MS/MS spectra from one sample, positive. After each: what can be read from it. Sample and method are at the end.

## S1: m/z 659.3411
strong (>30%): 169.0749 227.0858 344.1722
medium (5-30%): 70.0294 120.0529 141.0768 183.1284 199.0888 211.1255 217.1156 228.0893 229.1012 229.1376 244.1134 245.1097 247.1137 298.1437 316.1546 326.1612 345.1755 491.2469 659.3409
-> Ion formula probably C32H47N6O9+. This spectrum alone may not be enough to confirm it. tR 184 s.
Assigned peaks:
m/z 70.0294 C3H4NO+
m/z 141.0768 C5H9N4O+
m/z 227.0858 C18H11+
m/z 229.1012 C18H13+
m/z 244.1134 C6H18N3O7+
m/z 245.1097 C5H17N4O7+
m/z 298.1437 C18H20NO3+
m/z 326.1612 C17H20N5O2+
m/z 344.1722 C17H22N5O3+
m/z 491.2469 C19H35N6O9+
m/z 659.3409 precursor
Structure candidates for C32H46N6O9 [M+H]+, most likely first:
CC(N)C(=O)N1CCCC1C(=O)NC(Cc1ccccc1)C(=O)N1CCCC1C(=O)NC(CCC(=O)O)C(=O)NC(C(=O)O)C(C)C (in silico) (0.15)
not listed (0.85)

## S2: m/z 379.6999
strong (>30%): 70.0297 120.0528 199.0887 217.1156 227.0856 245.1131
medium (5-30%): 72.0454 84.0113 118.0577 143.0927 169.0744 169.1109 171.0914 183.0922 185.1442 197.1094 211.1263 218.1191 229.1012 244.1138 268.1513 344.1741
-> Small ions: 171.0914 C11H11N2+, 143.0927 C5H11N4O+. tR 191 s.

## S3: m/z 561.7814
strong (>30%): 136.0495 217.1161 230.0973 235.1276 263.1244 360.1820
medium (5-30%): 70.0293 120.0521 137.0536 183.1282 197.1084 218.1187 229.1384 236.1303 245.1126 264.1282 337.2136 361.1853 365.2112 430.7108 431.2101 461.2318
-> Small ions: 70.0293 C3H4NO+. tR 197 s.

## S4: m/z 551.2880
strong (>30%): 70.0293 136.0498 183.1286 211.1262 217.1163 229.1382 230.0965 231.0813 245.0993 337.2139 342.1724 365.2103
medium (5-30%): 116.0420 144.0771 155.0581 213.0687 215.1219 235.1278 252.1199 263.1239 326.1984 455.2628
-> Small ions: 144.0771 C5H10N3O2+, 70.0293 C3H4NO+. tR 200 s.

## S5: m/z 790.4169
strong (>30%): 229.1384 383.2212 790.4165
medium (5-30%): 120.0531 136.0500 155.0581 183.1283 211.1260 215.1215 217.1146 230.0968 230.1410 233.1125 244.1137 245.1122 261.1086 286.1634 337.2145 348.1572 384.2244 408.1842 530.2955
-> Small ions: 136.0500 C6H6N3O+. tR 201 s.

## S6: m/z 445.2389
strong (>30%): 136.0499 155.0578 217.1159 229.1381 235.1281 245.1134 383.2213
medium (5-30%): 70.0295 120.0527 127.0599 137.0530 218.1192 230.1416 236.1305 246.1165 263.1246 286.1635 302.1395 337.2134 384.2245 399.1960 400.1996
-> Probably not a sample metabolite as such: magnesium adduct ion, MgC17H38N2O8Na+. tR 204 s.

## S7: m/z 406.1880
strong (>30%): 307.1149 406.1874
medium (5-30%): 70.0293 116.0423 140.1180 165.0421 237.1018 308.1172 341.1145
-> Small ions: 140.1180 C7H14N3+, 70.0293 C3H4NO+. tR 211 s.

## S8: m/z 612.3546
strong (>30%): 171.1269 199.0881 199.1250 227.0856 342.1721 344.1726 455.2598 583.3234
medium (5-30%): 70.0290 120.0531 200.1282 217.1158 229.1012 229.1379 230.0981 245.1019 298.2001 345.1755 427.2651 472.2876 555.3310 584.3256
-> Small ions: 70.0290 C3H4NO+. tR 212 s.

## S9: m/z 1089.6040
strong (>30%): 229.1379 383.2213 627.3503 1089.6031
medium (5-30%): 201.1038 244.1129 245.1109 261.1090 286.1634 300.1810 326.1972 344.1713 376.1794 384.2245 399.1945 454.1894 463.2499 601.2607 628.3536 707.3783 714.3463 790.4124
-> Ion formula probably C55H81N10O13+. This spectrum alone may not be enough to confirm it. tR 214 s.
Assigned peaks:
m/z 286.1634 C12H22N4O4+•
m/z 376.1794 C9H26N7O9+
m/z 383.2213 C24H31O4+
m/z 454.1894 C14H28N7O10+
m/z 1089.6031 precursor

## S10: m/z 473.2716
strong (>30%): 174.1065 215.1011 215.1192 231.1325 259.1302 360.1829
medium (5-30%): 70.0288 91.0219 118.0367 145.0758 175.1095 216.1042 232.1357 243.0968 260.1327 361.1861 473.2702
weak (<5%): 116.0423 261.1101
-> Small ions: 145.0758 C9H9N2+, 70.0288 C3H4NO+. tR 216 s.

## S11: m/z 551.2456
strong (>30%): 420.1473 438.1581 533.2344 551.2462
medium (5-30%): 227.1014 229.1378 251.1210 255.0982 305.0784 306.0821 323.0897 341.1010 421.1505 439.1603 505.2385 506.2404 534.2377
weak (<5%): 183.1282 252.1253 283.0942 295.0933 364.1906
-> Mass differences fit H2O to 533.2344, CH2O2 to 505.2385. tR 219 s.

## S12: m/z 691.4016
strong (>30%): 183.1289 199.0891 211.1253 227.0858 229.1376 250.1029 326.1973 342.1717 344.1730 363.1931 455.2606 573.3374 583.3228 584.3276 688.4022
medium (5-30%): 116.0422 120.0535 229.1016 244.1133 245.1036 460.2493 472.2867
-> Unassigned. tR 226 s.

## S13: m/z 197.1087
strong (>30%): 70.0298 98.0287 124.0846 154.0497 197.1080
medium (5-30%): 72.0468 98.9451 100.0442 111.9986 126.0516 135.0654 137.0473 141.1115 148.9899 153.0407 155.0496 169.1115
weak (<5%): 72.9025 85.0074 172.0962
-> Unassigned. tR 233 s.

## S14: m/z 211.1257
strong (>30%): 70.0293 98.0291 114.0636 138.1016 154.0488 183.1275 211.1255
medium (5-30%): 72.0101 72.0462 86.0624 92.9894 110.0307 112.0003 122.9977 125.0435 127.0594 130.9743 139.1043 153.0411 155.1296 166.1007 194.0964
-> Unassigned. tR 235 s.

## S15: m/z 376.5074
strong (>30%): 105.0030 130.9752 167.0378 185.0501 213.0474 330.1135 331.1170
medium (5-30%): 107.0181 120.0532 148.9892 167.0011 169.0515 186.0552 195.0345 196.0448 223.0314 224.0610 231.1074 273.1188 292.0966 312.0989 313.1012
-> Reads as inorganic or metal-containing ion. This scan alone may not settle the call. tR 245 s.

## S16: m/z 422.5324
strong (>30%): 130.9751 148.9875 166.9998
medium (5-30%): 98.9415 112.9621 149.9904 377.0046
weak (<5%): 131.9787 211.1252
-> Reads as inorganic or metal-containing ion. tR 245 s.

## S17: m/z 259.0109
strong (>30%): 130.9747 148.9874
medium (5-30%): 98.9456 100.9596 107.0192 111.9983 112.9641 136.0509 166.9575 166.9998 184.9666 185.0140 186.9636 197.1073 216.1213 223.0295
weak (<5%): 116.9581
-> Reads as inorganic or metal-containing ion. This scan alone may not settle the call. tR 257 s.

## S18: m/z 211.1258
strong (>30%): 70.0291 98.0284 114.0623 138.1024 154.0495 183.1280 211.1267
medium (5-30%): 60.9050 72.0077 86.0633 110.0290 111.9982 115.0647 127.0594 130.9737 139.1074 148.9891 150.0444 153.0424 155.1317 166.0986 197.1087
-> Unassigned. tR 272 s.

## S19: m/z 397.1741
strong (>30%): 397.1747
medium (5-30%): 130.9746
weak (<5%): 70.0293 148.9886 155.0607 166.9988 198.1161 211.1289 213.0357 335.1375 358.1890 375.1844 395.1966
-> Ion formula probably C20H26N2NaO5+. This scan alone may not settle the call. tR 277 s.
Assigned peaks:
m/z 70.0293 C3H4NO+
m/z 155.0607 C10H7N2+
m/z 198.1161 C13H14N2+•
m/z 211.1289 C7H19N2O5+
m/z 335.1375 C18H20N2NaO3+
m/z 397.1747 precursor

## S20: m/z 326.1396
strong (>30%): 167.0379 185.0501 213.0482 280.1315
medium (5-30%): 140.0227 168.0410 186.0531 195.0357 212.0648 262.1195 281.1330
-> Ion formula probably C19H20NO4+. Some main peaks are unassigned, so the spectrum may be mixed. tR 277 s.

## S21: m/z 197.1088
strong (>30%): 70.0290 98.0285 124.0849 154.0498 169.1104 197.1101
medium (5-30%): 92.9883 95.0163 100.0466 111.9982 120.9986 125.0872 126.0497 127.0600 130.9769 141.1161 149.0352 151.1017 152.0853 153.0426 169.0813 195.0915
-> No confident match or formula. tR 278 s.

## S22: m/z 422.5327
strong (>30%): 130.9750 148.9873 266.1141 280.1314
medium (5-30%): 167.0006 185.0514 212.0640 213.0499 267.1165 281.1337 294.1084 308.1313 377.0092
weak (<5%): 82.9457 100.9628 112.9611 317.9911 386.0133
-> Reads as inorganic or metal-containing ion. This scan alone may not settle the call. tR 281 s.

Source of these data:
Species: Roseomonas sp.
Mass spectrometer: impact HD
Medium: TSB
Extract: SPE HLB, 100% MeOH elution
Material: culture extract of skin isolate
Setting: human skin isolate
Study: Human Skin Microbiome Isolates
Accession: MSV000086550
